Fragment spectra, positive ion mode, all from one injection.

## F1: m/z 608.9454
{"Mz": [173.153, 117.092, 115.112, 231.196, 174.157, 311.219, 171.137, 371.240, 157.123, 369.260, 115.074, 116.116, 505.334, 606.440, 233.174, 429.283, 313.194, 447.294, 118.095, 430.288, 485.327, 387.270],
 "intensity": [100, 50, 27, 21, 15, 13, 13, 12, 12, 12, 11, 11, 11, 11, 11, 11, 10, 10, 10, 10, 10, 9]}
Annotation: By mass alone: 157.123 C9H17O2+, 117.092 C6H13O2+. Observed at 510 s.

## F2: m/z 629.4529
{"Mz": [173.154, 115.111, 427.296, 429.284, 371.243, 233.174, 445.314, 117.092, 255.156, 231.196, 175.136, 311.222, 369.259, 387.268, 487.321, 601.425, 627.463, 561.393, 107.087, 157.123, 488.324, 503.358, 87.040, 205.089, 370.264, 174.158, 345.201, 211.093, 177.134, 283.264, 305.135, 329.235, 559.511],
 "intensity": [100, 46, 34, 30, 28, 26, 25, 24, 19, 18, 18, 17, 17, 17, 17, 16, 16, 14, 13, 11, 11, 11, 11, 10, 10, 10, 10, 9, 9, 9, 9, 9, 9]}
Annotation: Losses from the precursor: C2H4 to 601.425, C5H8 to 561.393. By mass alone: 173.154 C10H21O2+, 157.123 C9H17O2+, 117.092 C6H13O2+. Observed at 520 s.

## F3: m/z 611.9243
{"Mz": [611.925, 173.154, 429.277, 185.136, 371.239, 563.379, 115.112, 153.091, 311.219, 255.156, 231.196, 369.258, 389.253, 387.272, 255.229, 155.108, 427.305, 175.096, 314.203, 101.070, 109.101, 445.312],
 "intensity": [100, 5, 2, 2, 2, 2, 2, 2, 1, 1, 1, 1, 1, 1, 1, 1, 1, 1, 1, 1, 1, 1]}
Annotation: By mass alone: 115.112 C7H15O+, 109.101 C8H13+. Observed at 510 s.

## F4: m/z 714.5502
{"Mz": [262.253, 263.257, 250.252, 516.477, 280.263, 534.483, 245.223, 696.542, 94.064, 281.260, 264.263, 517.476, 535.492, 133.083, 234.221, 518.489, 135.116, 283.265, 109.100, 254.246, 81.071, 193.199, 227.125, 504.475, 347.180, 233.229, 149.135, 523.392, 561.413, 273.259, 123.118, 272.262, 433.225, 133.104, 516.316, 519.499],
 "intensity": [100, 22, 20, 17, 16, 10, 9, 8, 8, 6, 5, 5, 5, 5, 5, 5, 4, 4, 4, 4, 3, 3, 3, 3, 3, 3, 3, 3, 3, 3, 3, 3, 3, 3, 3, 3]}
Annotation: A weak lead: HexCer 34:2;O3, C40H75NO9, [M+H]+. Observed at 509 s.
Peak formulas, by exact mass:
- 109.100 = C8H13+
- 135.116 = C10H15+
- 234.221 = C16H28N+
- 250.252 = C17H32N+
- 262.253 = C18H32N+
- 280.263 = C18H34NO+
- 283.265 = C18H35O2+
- 516.477 = C34H62NO2+
- 517.476 = C38H61+
- 696.542 = C40H74NO8+ (H2O lost)

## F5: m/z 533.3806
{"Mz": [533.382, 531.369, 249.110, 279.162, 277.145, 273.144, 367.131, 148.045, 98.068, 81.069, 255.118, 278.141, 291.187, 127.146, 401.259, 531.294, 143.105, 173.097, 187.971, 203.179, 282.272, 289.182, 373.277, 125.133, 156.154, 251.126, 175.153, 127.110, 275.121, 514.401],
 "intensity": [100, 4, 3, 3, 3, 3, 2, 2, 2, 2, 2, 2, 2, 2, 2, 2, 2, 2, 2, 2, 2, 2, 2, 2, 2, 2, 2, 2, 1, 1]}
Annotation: Ion formula C30H54NaO6+; adduct and structure open. This ion alone may not settle the call. Observed at 506 s.

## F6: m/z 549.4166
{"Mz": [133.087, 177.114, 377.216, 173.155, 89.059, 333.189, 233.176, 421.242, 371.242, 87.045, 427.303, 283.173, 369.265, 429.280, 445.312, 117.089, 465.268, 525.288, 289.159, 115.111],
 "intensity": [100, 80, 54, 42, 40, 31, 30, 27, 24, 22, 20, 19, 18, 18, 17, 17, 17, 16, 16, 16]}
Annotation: Best ion formula, uncertain: C33H57O6+. A better scan would help confirm this. Observed at 491 s.
Peak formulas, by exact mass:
- 87.045 = C4H7O2+
- 115.111 = C7H15O+
- 173.155 = C10H21O2+
- 233.176 = C12H25O4+
- 289.159 = C21H21O+
- 369.265 = C21H37O5+
- 371.242 = C20H35O6+
- 427.303 = C24H43O6+

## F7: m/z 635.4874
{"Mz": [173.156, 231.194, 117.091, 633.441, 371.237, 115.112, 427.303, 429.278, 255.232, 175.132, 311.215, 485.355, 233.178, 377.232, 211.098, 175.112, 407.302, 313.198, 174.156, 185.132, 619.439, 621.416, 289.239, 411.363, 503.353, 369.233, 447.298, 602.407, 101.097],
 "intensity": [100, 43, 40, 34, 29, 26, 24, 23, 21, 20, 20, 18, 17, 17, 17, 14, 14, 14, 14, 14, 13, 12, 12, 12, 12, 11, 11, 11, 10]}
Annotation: Best ion formula, uncertain: C38H67O7+. A better scan would help confirm this. Observed at 518 s.

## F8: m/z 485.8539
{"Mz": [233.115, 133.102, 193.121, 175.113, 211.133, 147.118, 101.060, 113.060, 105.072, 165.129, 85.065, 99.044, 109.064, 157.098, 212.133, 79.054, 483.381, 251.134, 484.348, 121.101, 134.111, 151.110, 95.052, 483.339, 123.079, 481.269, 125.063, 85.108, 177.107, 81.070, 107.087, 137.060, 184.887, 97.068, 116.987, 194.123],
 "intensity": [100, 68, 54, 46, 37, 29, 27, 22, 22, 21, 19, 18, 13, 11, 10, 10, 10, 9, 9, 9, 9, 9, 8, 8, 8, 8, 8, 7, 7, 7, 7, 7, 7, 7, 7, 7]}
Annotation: By mass alone: 147.118 C11H15+, 133.102 C10H13+, 121.101 C9H13+, 113.060 C6H9O2+, 101.060 C5H9O2+, 99.044 C5H7O2+, 81.070 C6H9+, 79.054 C6H7+. Observed at 496 s.

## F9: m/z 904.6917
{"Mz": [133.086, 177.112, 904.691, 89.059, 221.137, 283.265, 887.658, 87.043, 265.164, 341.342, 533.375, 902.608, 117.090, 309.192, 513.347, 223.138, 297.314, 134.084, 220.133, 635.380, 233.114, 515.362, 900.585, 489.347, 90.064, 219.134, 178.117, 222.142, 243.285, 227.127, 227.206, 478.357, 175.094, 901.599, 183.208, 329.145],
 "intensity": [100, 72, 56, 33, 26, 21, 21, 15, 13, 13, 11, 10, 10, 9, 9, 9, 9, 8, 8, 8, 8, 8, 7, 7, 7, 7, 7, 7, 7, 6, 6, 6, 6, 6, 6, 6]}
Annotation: Best ion formula, uncertain: C46H98NO15+. Observed at 496 s.
Structure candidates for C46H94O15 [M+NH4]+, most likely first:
- CCCCCCCCCCCCCCCCCCOCCOCCOCCOCCOCCOCCOCCOCCOCCOCCOCCOCCOCCOCCO: 0.39
- something else: 0.61
Peak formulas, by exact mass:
- 87.043 = C4H7O2+
- 89.059 = C4H9O2+
- 133.086 = C6H13O3+
- 177.112 = C8H17O4+
- 220.133 = C13H18NO2+
- 221.137 = C10H21O5+
- 227.127 = C12H19O4+
- 265.164 = C12H25O6+
- 283.265 = C18H35O2+
- 297.314 = C20H41O+
- 309.192 = C14H29O7+
- 329.145 = C12H25O10+
- 341.342 = C22H45O2+
- 904.691 = precursor

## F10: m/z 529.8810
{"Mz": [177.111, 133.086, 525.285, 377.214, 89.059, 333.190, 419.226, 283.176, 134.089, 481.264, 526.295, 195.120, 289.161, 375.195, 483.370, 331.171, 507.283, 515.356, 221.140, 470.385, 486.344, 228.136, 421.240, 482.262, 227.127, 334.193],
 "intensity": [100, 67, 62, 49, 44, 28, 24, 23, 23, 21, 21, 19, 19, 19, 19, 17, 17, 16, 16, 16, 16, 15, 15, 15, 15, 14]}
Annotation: By mass alone: 133.086 C6H13O3+, 89.059 C4H9O2+. Observed at 492 s.

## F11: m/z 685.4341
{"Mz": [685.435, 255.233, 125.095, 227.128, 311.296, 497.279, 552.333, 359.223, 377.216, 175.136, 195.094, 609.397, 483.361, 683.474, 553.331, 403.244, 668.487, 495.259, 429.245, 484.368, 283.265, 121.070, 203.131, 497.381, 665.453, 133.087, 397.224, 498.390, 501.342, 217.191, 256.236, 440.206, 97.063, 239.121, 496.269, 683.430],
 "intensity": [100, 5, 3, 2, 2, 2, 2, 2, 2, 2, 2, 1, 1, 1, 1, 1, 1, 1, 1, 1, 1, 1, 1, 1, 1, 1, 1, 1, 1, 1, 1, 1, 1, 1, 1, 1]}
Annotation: Best ion formula, uncertain: C42H63NaO4P+. This ion alone may not settle the call. Observed at 499 s.

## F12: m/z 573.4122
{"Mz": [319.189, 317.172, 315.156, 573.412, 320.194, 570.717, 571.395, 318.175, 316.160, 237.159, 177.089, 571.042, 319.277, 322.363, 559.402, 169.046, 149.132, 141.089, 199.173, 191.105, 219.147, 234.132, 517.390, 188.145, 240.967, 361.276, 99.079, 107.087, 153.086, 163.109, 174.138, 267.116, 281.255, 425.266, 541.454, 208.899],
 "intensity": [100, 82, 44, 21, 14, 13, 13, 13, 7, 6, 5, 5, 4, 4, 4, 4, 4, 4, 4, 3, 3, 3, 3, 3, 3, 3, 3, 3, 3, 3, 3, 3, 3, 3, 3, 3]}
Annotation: Likely formula C33H58O6 ([M+Na]+, ion C33H58NaO6+). A better scan would help confirm this. Observed at 521 s.
Peak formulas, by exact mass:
- 177.089 = C9H14NaO2+
- 315.156 = C17H24NaO4+
- 317.172 = C17H26NaO4+
- 573.412 = precursor

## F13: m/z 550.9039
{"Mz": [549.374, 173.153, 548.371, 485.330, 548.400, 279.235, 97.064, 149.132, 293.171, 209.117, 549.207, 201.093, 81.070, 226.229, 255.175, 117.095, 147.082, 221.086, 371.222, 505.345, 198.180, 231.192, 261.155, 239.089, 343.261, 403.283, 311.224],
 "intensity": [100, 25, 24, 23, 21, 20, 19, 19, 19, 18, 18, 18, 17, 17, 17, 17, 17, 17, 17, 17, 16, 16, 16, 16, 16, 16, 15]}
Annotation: By mass alone: 149.132 C11H17+, 81.070 C6H9+. Observed at 494 s.

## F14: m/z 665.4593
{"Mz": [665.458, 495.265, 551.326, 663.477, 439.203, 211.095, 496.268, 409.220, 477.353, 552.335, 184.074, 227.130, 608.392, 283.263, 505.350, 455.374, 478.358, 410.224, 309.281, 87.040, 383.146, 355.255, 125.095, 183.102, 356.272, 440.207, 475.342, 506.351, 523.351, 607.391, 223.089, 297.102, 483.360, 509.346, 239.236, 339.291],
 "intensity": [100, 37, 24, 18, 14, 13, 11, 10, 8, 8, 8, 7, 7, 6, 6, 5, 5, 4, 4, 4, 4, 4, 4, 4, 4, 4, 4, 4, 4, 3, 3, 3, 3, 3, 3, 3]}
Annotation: Likely formula C36H66O9 ([M+Na]+, ion C36H66NaO9+). Observed at 493 s.

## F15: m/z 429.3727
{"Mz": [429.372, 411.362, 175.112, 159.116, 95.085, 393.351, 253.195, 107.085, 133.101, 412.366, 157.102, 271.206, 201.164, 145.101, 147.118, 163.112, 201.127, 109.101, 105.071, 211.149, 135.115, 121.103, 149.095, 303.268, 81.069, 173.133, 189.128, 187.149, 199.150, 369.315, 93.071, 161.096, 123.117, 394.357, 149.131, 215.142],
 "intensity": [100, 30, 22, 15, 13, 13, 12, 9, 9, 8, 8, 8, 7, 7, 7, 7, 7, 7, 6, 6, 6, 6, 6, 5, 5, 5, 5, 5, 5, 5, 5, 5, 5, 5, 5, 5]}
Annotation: Tentatively CCC(CCC(C)C1CCC2C3C(=O)C=C4CC(O)CCC4(C)C3CCC12C)C(C)C or a related isomer (C29H48O2, [M+H]+). Likely class: Steroids and steroid derivatives. Observed at 510 s.
Structure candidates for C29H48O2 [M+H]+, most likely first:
- CCC(CCC(C)C1CCC2C3C(=O)C=C4CC(O)CCC4(C)C3CCC12C)C(C)C: 0.24
- 6alpha-hydroxystigmast-4-en-3-one, CCC(CCC(C)C1CCC2C3CC(O)C4=CC(=O)CCC4(C)C3CCC12C)C(C)C: 0.10
- CCC(CCC(C)C1CCC2C3C(C=O)=C4CC(O)CCC4(C)C3CCC12C)C(C)C: 0.05
- something else: 0.61
Peak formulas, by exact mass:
- 81.069 = C6H9+
- 93.071 = C7H9+
- 95.085 = C7H11+
- 105.071 = C8H9+
- 107.085 = C8H11+
- 109.101 = C8H13+
- 123.117 = C9H15+
- 133.101 = C10H13+
- 145.101 = C11H13+
- 147.118 = C11H15+
- 157.102 = C12H13+
- 159.116 = C12H15+
- 161.096 = C11H13O+
- 163.112 = C11H15O+
- 173.133 = C13H17+
- 175.112 = C12H15O+
- 187.149 = C14H19+
- 189.128 = C13H17O+
- 201.127 = C14H17O+
- 201.164 = C15H21+
- 211.149 = C16H19+
- 215.142 = C15H19O+
- 271.206 = C19H27O+
- 303.268 = C21H35O+
- 369.315 = C26H41O+ (C3H8O lost)
- 393.351 = C29H45+ (2 H2O lost)
- 411.362 = C29H47O+ (H2O lost)
- 429.372 = precursor

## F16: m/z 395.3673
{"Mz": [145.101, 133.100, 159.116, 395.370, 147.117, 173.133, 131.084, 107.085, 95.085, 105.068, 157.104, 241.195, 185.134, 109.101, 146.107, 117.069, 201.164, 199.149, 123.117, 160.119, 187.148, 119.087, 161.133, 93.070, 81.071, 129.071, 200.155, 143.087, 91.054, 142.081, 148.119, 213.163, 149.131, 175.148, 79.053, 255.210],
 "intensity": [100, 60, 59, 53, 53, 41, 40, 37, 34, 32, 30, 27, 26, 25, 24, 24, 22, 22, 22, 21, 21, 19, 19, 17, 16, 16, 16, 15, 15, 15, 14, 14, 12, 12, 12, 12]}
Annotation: Best ion formula, uncertain: C29H47+. Likely class: Steroids and steroid derivatives. Observed at 502 s.
Structure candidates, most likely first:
- Ikshusterol, CCC(CCC(C)C1CCC2C3C(O)C=C4CC(O)CCC4(C)C3CCC12C)C(C)C as [M+H-2H2O]+: 0.19
- Stigmast-4-ene-3,6-diol, CCC(CCC(C)C1CCC2C3CC(O)C4=CC(O)CCC4(C)C3CCC12C)C(C)C as [M+H-2H2O]+: 0.04
- CCC(CCC(C)C1CCC2C3C=CC4=CC=CCC4(C)C3CCC12C)C(C)C as [M+H]+: 0.04
- something else: 0.73
Peak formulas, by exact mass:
- 81.071 = C6H9+
- 91.054 = C7H7+
- 93.070 = C7H9+
- 95.085 = C7H11+
- 107.085 = C8H11+
- 109.101 = C8H13+
- 117.069 = C9H9+
- 123.117 = C9H15+
- 129.071 = C10H9+
- 145.101 = C11H13+
- 147.117 = C11H15+
- 159.116 = C12H15+
- 161.133 = C12H17+
- 173.133 = C13H17+
- 175.148 = C13H19+
- 185.134 = C14H17+
- 187.148 = C14H19+
- 199.149 = C15H19+
- 200.155 = C15H20+•
- 201.164 = C15H21+
- 213.163 = C16H21+
- 241.195 = C18H25+
- 255.210 = C19H27+
- 395.370 = precursor

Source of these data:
Organism or sample type: Homo sapiens
Acquired on: maXis
Clinical group: transplant recipients, chronic illness
Side: Right
Treatment: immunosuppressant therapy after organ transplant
Time: lab visit
Extract: methanol 100%
Method: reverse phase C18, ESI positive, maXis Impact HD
Material: face skin swab
Data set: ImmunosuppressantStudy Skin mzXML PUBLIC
